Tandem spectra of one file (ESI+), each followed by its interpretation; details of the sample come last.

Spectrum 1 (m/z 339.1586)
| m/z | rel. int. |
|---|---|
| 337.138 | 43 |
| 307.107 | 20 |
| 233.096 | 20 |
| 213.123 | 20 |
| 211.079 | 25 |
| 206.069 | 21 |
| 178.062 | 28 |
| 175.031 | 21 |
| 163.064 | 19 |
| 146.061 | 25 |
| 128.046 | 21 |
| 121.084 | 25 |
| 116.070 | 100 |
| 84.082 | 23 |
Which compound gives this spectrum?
Low-mass fragments fit 116.070 C5H10NO2+, 84.082 C5H10N+. Often a marker: 84.082 (lysine or pipecolate immonium); isomers are possible. RT 104 s.

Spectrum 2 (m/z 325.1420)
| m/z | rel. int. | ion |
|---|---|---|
| 325.139 | 100 | precursor |
| 323.159 | 14 |  |
| 318.146 | 15 |  |
| 305.151 | 14 |  |
| 262.121 | 13 |  |
| 213.122 | 26 | C10H17N2O3+ |
| 209.091 | 18 | C10H13N2O3+ |
| 172.100 | 26 |  |
| 166.060 | 42 |  |
| 136.071 | 22 |  |
| 120.054 | 23 |  |
| 116.070 | 21 | C5H10NO2+ |
| 113.071 | 15 | C5H9N2O+ |
| 84.080 | 34 | C5H10N+ |
What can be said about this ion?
Tentative composition C15H21N2O6+. The call may need more than this one scan. RT 112 s.

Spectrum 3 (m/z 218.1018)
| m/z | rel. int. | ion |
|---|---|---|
| 203.132 | 16 |  |
| 203.096 | 7 |  |
| 200.094 | 15 | C9H14NO4+ (H2O lost) |
| 195.911 | 7 |  |
| 195.081 | 9 |  |
| 192.068 | 7 |  |
| 177.103 | 8 |  |
| 172.097 | 100 | C8H14NO3+ (CH2O2 lost) |
| 169.087 | 11 |  |
| 128.070 | 8 | C6H10NO2+ (C3H6O3 lost) |
| 125.093 | 7 |  |
| 121.082 | 10 |  |
| 87.007 | 8 | C3H3O3+ |
| 84.082 | 7 | C5H10N+ |
Identity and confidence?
Likely formula C9H15NO5 ([M+H]+, ion C9H16NO5+). Class: Carboxylic acids and derivatives. RT 135 s.

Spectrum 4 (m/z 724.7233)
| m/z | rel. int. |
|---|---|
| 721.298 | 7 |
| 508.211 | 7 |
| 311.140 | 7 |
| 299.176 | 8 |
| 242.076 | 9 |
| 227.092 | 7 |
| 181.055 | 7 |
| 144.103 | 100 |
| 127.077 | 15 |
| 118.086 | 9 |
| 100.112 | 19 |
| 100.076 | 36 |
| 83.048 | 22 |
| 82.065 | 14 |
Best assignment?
Low-mass fragments fit 127.077 C7H11O2+, 118.086 C5H12NO2+, 100.112 C6H14N+. Tentative formulas, best first: C46H94NO4+, score 0.33. RT 118 s.

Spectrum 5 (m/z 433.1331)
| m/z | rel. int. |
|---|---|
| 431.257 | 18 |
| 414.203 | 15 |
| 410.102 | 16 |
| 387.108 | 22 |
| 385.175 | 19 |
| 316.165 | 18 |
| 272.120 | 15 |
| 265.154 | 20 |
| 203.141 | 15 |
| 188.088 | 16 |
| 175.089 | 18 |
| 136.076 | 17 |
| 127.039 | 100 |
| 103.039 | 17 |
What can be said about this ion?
Not annotated. RT 133 s.

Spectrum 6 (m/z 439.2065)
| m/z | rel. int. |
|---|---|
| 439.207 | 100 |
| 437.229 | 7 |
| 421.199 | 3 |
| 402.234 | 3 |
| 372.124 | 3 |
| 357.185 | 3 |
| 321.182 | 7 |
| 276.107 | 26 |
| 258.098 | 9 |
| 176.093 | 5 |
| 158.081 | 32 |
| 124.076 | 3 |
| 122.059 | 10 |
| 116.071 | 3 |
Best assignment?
Precursor loses H2O to 421.199. Low-mass fragments fit 116.071 C5H10NO2+. Tentative formulas, best first: C25H31N2O3S+, score 0.11. RT 152 s.

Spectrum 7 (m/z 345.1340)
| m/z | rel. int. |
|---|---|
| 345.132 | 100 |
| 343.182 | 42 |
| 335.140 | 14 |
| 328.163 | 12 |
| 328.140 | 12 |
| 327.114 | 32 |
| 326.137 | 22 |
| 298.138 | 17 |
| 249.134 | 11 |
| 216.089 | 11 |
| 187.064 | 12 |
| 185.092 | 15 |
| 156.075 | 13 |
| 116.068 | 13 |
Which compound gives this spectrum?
Precursor loses C5H7NO3 to 216.089. RT 111 s.

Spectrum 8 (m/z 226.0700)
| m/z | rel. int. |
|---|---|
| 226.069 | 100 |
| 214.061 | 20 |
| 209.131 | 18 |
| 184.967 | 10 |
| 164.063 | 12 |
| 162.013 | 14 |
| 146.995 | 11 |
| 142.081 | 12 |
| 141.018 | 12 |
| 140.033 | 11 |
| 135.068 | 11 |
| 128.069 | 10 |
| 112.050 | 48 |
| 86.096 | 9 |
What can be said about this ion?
Ion formula C8H13NNaO5+; adduct and structure open. This ion alone may not settle the call. RT 24 s.

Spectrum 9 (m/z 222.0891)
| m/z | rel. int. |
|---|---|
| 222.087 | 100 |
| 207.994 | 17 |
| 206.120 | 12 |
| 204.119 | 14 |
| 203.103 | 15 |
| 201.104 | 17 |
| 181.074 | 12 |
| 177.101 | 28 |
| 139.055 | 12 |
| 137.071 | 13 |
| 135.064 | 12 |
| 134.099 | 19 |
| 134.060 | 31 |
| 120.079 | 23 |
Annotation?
Tentative formulas, best first: C8H17NO4P+, score 0.38. RT 108 s.

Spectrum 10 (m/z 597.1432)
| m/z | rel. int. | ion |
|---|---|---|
| 208.067 | 12 |  |
| 207.066 | 100 | C11H11O4+ |
| 207.023 | 4 |  |
| 181.048 | 12 | C9H9O4+ |
| 175.041 | 24 |  |
| 119.050 | 4 | C8H7O+ |
Best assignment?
Tentative composition C26H29O16+. RT 151 s.

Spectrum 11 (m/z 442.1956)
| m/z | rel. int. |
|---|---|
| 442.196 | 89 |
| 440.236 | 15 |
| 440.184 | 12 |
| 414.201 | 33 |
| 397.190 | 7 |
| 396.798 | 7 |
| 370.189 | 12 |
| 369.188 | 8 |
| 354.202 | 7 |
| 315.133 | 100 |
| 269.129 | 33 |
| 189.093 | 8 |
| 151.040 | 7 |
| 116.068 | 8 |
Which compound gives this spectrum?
Precursor loses CO to 414.201. Tentative formulas, best first: C23H28N3O6+, score 0.13. RT 133 s.

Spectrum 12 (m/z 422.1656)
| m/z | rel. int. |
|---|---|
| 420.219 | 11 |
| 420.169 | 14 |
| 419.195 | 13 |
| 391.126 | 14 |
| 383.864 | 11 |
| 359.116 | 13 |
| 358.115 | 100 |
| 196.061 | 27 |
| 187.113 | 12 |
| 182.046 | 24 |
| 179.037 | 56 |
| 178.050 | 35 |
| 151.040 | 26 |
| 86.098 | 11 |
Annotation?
Precursor loses CH5N to 391.126. Low-mass fragments fit 86.098 C5H12N+. RT 129 s.

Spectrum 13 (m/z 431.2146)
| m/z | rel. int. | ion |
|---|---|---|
| 431.216 | 77 | precursor |
| 392.184 | 50 |  |
| 323.161 | 47 | C16H23N2O5+ |
| 298.149 | 32 | C11H24NO8+ |
| 256.077 | 30 | C6H14N3O8+ |
| 231.134 | 100 | C10H19N2O4+ |
| 227.064 | 28 |  |
| 223.096 | 23 |  |
| 215.081 | 23 | C12H11N2O2+ |
| 201.065 | 34 | C11H9N2O2+ |
| 173.093 | 29 | C7H13N2O3+ |
| 169.098 | 48 | C8H13N2O2+ |
| 148.073 | 23 | C4H10N3O3+ |
| 127.087 | 37 | C6H11N2O+ |
Identity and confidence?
Likely formula C18H30N4O8 ([M+H]+, ion C18H31N4O8+). This scan alone may not settle the call. RT 87 s.
Structure candidates for C18H30N4O8 [M+H]+, most likely first: CC(C)C(NC(=O)C1CC(O)CN1C(=O)C1CC(O)CN1C(=O)C(N)CO)C(=O)O (in silico) 14% | something else 86%

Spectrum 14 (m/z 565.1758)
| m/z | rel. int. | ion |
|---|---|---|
| 563.232 | 8 |  |
| 435.131 | 6 |  |
| 434.137 | 23 |  |
| 433.134 | 80 | C18H25O12+ |
| 371.219 | 8 |  |
| 342.104 | 6 |  |
| 323.195 | 9 |  |
| 289.087 | 5 | C19H13O3+ |
| 245.188 | 7 | C17H25O+ |
| 197.095 | 5 | C14H13O+ |
| 196.137 | 7 |  |
| 145.051 | 15 |  |
| 128.038 | 5 |  |
| 127.039 | 100 | C6H7O3+ |
Identity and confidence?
Tentative composition C23H33O16+. RT 129 s.
Structure candidates for C23H32O16 [M+H]+, most likely first: Cc1occc(=O)c1OC1OC(COC(=O)CC(C)(O)CC(=O)O)C(O)C(O)C1OC1OCC(O)(CO)C1O 14% | something else 86%

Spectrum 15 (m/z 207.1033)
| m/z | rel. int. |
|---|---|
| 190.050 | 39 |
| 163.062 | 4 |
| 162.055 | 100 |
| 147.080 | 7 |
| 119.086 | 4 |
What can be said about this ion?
Probably not a sample metabolite as such: calcium adduct ion, CaC6H19N2O3+. RT 119 s.

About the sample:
Species: Mus musculus
Acquired on: maXis
Study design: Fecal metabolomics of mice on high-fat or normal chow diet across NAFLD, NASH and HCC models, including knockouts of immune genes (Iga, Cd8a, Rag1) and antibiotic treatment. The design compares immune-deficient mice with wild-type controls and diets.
Extract: ethanol-water (9:1)
Material: feces
Health: NASH, HCC
Antibiotics: none
Method: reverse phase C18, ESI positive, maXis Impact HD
Treatment: normal chow diet
Strain: C57Bl/6
Time: 6 months
Data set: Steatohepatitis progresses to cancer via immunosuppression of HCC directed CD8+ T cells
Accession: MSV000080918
